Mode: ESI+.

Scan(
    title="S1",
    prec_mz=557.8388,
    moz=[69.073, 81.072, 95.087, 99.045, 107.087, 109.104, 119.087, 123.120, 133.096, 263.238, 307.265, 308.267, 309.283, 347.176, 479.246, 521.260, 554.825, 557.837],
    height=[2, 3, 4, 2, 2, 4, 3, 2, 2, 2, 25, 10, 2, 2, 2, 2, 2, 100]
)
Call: Low-mass fragments fit 107.087 C8H11+, 95.087 C7H11+. Observed at 8.4 min.

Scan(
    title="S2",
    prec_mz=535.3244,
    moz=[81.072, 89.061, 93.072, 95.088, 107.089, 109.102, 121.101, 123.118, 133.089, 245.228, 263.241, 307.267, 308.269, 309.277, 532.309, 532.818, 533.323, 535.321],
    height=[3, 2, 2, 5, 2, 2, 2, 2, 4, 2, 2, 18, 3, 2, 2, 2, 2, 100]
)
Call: Low-mass fragments fit 123.118 C9H15+, 109.102 C8H13+, 89.061 C4H9O2+. Observed at 8.4 min.

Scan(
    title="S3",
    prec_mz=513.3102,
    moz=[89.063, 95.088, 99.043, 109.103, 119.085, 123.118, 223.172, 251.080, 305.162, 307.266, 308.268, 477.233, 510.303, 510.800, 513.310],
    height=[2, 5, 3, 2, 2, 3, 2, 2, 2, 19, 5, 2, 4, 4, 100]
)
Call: Low-mass fragments fit 123.118 C9H15+, 109.103 C8H13+. Observed at 8.4 min.

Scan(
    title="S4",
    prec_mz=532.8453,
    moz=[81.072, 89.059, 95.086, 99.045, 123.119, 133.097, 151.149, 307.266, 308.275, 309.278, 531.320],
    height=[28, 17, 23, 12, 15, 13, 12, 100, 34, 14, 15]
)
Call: Low-mass fragments fit 151.149 C11H19+, 95.086 C7H11+, 89.059 C4H9O2+. Observed at 8.4 min.

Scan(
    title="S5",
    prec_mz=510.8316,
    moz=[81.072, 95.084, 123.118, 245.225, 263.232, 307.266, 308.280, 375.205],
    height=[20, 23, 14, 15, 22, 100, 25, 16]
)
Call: Low-mass fragments fit 123.118 C9H15+, 81.072 C6H9+. Observed at 8.4 min.

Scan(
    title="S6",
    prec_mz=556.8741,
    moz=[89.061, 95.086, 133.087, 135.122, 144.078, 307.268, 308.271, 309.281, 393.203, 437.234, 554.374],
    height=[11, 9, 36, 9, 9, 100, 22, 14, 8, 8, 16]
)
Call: Low-mass fragments fit 95.086 C7H11+, 89.061 C4H9O2+. Observed at 8.4 min.

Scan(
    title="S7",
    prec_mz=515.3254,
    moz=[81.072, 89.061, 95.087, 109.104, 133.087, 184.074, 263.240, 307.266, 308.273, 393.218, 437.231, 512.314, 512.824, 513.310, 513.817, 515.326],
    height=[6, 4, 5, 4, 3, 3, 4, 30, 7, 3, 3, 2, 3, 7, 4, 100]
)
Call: Low-mass fragments fit 95.087 C7H11+, 89.061 C4H9O2+. Observed at 8.4 min.

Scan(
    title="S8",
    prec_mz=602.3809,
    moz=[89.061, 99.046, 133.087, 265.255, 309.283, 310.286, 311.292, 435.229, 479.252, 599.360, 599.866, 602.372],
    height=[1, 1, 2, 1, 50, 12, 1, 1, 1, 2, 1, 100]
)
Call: Tentative composition C29H58NNaO8P+. Another ion of the same compound would help confirm this. Observed at 8.7 min.

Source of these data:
Source given for the study: food metagenome
MS platform: maXis
Sample metadata: method: C18 reverse phase UHPLC, ESI positive, Bruker maXis impact HD; material: Burrito_with_beans_meatless; extract: ethanol-water (19:1); food category: food_source_complex; setting: solid material, frozen
Title: GFOP - Food - Beverage - Data set 1
Accession: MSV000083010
